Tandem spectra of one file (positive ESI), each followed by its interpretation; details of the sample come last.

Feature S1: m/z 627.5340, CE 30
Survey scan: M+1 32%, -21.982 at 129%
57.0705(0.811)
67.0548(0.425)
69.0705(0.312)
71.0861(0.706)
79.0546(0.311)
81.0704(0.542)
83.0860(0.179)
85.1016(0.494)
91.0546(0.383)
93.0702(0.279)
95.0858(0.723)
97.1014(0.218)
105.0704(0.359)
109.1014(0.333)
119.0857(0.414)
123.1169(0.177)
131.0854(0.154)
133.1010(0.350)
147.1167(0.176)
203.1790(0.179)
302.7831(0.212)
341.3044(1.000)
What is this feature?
Tentative composition C41H71O4+. RT = 13.3 min.
Assigned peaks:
  m/z 203.1790 C15H23+
  m/z 147.1167 C11H15+
  m/z 133.1010 C10H13+
  m/z 131.0854 C10H11+
  m/z 123.1169 C9H15+
  m/z 119.0857 C9H11+
  m/z 109.1014 C8H13+
  m/z 105.0704 C8H9+
  m/z 97.1014 C7H13+
  m/z 95.0858 C7H11+
  m/z 93.0702 C7H9+
  m/z 91.0546 C7H7+
  m/z 85.1016 C6H13+
  m/z 83.0860 C6H11+
  m/z 81.0704 C6H9+
  m/z 79.0546 C6H7+
  m/z 71.0861 C5H11+
  m/z 69.0705 C5H9+
  m/z 67.0548 C5H7+
  m/z 57.0705 C4H9+

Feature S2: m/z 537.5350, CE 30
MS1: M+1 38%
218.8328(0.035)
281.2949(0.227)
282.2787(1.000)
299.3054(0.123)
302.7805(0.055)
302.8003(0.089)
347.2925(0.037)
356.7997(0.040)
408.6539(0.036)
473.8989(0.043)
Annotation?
The ion is C34H69N2O2+. RT = 13.2 min

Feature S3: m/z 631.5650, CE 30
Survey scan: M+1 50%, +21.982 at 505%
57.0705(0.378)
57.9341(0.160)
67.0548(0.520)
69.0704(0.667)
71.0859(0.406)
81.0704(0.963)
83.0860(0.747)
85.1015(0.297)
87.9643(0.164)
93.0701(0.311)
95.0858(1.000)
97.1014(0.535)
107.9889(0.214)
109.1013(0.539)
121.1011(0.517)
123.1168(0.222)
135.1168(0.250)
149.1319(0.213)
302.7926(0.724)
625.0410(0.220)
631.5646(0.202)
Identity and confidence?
Tentative composition C41H75O4+. RT = 13.2 min.
Assigned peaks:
  m/z 631.5646 precursor
  m/z 149.1319 C11H17+
  m/z 135.1168 C10H15+
  m/z 123.1168 C9H15+
  m/z 121.1011 C9H13+
  m/z 109.1013 C8H13+
  m/z 97.1014 C7H13+
  m/z 95.0858 C7H11+
  m/z 93.0701 C7H9+
  m/z 85.1015 C6H13+
  m/z 83.0860 C6H11+
  m/z 81.0704 C6H9+
  m/z 71.0859 C5H11+
  m/z 69.0704 C5H9+
  m/z 67.0548 C5H7+
  m/z 57.0705 C4H9+

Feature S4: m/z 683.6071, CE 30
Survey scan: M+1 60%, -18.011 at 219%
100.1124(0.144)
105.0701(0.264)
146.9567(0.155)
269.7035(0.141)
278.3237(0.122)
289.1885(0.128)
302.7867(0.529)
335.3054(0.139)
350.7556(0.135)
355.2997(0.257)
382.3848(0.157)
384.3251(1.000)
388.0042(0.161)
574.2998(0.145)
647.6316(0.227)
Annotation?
Neutral losses: HCl to 647.6316. RT = 13.3 min

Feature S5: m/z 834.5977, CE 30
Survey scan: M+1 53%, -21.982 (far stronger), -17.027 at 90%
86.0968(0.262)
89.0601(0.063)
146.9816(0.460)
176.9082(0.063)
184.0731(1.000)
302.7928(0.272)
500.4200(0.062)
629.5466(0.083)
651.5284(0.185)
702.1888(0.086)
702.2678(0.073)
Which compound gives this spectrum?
Tentative composition C46H86NNaO8P+. RT = 13.3 min.
Assigned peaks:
  m/z 500.4200 C27H60NNaO3P+
  m/z 146.9816 C2H5NaO4P+
  m/z 86.0968 C5H12N+

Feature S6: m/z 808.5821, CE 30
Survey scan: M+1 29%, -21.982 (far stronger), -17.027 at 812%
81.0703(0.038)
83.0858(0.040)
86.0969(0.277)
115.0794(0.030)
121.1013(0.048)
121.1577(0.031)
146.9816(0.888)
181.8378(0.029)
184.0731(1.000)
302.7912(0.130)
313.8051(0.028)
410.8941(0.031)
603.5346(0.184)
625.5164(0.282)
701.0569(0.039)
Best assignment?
Tentative composition C44H84NNaO8P+. A better scan would help confirm this. RT = 13.1 min.
Assigned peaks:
  m/z 146.9816 C2H5NaO4P+
  m/z 121.1013 C9H13+
  m/z 86.0969 C5H12N+

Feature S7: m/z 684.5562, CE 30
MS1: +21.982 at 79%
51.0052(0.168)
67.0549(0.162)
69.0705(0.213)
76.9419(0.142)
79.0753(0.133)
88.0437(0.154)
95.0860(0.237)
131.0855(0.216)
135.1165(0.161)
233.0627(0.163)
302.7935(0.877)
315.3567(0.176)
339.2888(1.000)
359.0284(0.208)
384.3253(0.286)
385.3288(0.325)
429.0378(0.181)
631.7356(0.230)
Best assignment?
Tentative composition C43H74NO5+. A better scan would help confirm this. RT = 13.1 min

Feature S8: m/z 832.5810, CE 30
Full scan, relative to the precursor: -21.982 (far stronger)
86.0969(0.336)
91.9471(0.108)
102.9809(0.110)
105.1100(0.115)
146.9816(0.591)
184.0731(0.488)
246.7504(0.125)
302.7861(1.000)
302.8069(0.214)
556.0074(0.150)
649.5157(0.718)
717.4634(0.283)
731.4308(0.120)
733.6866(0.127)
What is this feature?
The ion is C46H84NNaO8P+. This ion alone may not settle the call. RT = 13.1 min

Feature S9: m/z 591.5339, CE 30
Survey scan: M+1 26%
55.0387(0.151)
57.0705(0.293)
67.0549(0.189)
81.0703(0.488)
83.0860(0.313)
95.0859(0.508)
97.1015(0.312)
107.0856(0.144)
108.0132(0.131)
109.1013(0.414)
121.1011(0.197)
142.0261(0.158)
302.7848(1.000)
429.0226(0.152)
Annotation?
Tentative composition C38H71O4+. RT = 13.3 min.
Assigned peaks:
  m/z 142.0261 C6H6O4+•
  m/z 121.1011 C9H13+
  m/z 109.1013 C8H13+
  m/z 107.0856 C8H11+
  m/z 97.1015 C7H13+
  m/z 95.0859 C7H11+
  m/z 83.0860 C6H11+
  m/z 81.0703 C6H9+
  m/z 67.0549 C5H7+
  m/z 57.0705 C4H9+

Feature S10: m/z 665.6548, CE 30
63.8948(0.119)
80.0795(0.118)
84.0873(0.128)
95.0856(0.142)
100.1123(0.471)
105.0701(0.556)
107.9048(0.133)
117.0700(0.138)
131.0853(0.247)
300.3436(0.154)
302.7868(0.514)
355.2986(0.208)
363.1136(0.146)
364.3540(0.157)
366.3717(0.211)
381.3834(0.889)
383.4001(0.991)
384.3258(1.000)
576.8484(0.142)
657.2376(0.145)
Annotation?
Tentative composition C42H85N2O3+. The spectrum may be mixed. RT = 13.2 min

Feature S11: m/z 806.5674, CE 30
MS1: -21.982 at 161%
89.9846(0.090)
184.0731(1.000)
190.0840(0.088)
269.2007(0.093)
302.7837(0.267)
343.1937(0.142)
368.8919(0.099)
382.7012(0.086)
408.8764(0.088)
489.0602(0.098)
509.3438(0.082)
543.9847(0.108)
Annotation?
Probably PC 38:6, C46H80NO8P, as [M+H]+. RT = 13.1 min.
Assigned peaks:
  m/z 343.1937 C24H25NO+•
  m/z 184.0731 C5H15NO4P+

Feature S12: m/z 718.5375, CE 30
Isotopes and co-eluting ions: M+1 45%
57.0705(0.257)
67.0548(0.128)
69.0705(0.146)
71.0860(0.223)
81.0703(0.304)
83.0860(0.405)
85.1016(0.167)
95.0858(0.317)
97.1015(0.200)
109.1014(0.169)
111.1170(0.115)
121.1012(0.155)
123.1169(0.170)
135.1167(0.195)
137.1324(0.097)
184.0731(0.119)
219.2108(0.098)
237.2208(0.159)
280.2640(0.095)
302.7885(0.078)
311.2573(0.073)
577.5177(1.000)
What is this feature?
The ion is C39H77NO8P+. RT = 13.1 min.
Assigned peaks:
  m/z 280.2640 C18H34NO+
  m/z 219.2108 C16H27+
  m/z 184.0731 C5H15NO4P+
  m/z 137.1324 C10H17+
  m/z 135.1167 C10H15+
  m/z 123.1169 C9H15+
  m/z 121.1012 C9H13+
  m/z 111.1170 C8H15+
  m/z 109.1014 C8H13+
  m/z 97.1015 C7H13+
  m/z 95.0858 C7H11+
  m/z 85.1016 C6H13+
  m/z 83.0860 C6H11+
  m/z 81.0703 C6H9+
  m/z 71.0860 C5H11+
  m/z 69.0705 C5H9+
  m/z 67.0548 C5H7+
  m/z 57.0705 C4H9+

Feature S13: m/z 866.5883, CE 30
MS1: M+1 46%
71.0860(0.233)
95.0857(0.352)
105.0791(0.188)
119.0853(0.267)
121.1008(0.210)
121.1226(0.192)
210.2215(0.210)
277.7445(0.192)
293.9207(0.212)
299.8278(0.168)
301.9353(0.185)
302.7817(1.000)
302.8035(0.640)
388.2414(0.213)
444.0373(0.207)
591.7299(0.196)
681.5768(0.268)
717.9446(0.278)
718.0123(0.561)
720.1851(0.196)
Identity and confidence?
Not annotated. RT = 13.1 min

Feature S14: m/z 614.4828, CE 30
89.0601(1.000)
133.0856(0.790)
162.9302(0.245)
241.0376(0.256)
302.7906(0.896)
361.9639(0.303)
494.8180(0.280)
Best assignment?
Tentative composition C31H68NO10+. RT = 13.2 min

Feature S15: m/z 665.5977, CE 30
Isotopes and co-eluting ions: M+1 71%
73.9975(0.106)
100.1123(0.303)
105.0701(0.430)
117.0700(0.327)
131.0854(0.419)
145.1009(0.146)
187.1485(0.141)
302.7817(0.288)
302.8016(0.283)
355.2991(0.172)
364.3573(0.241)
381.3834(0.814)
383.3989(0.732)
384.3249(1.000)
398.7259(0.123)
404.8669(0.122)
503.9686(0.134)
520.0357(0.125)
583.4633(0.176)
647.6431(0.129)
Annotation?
No annotation. RT = 13.2 min

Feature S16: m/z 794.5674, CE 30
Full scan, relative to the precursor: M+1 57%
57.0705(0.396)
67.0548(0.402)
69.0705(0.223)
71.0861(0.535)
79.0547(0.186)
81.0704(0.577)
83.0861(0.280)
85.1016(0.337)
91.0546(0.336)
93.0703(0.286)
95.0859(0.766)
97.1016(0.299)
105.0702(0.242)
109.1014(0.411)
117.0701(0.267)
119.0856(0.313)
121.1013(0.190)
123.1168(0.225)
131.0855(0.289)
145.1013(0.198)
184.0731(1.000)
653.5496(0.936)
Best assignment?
The ion is C45H81NO8P+. A better scan would help confirm this. RT = 13.2 min.
Assigned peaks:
  m/z 184.0731 C5H15NO4P+
  m/z 145.1013 C11H13+
  m/z 131.0855 C10H11+
  m/z 123.1168 C9H15+
  m/z 121.1013 C9H13+
  m/z 119.0856 C9H11+
  m/z 117.0701 C9H9+
  m/z 109.1014 C8H13+
  m/z 105.0702 C8H9+
  m/z 97.1016 C7H13+
  m/z 95.0859 C7H11+
  m/z 93.0703 C7H9+
  m/z 91.0546 C7H7+
  m/z 85.1016 C6H13+
  m/z 83.0861 C6H11+
  m/z 81.0704 C6H9+
  m/z 79.0547 C6H7+
  m/z 71.0861 C5H11+
  m/z 69.0705 C5H9+
  m/z 67.0548 C5H7+
  m/z 57.0705 C4H9+

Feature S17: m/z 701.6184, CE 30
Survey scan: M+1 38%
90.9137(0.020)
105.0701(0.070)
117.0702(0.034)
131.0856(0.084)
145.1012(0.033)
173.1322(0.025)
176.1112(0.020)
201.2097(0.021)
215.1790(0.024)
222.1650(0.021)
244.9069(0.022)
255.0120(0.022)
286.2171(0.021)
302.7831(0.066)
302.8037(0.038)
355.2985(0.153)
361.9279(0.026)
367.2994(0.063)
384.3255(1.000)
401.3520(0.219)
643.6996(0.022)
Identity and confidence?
Tentative composition C44H81N2O4+. RT = 13.1 min

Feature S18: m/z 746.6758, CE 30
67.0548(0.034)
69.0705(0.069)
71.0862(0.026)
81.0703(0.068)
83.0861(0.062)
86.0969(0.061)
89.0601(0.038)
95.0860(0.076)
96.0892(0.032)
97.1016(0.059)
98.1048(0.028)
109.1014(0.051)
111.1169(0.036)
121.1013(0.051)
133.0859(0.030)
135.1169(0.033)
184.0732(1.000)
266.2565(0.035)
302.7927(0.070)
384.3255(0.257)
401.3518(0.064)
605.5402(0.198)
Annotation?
No confident match or formula. The spectrum may be mixed. RT = 13.1 min

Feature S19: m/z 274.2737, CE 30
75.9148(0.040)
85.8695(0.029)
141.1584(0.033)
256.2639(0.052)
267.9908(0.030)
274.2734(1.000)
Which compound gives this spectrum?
The ion is C16H36NO2+. RT = 13.2 min

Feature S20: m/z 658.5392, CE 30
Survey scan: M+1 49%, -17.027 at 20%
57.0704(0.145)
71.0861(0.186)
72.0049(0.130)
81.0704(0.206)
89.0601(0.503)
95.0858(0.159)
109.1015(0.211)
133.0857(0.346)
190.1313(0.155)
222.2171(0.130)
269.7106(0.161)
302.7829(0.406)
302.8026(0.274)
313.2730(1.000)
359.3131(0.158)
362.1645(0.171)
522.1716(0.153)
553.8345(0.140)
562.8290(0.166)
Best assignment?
Tentative composition C41H72NO5+. RT = 13.2 min

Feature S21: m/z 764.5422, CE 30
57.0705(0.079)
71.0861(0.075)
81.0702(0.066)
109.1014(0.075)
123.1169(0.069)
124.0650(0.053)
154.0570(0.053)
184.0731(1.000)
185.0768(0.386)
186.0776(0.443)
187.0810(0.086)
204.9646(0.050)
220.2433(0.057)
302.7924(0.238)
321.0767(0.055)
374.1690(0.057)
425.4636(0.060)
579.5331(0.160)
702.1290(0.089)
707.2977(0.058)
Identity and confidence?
Unknown. The spectrum may be mixed. RT = 13.1 min

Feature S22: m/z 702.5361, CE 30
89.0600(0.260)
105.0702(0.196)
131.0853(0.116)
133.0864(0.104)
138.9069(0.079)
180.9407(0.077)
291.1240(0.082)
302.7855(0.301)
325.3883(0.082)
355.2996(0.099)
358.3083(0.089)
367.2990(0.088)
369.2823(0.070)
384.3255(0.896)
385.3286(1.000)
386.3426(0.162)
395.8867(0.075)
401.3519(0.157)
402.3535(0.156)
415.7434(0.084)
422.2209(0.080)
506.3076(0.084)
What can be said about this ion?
No annotation. The spectrum may be mixed. RT = 13.2 min

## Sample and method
Mass spectrometer: Thermo Q Exactive HF-X Orbitrap
Preparation in this study: Cells treated 24 h, MTBE/methanol lipid extraction with SPLASH LIPIDOMIX internal standard; reversed phase C30 LC, Q Exactive HF-X, polarity switching, MS 200-1400 m/z.
Run details: run type: pooled QC; method: data-dependent MS2, positive mode; chromatography: Reversed phase; Thermo Accucore C30 (150 x 2.1mm,2.6um); material: Hep3B Cells
Dataset: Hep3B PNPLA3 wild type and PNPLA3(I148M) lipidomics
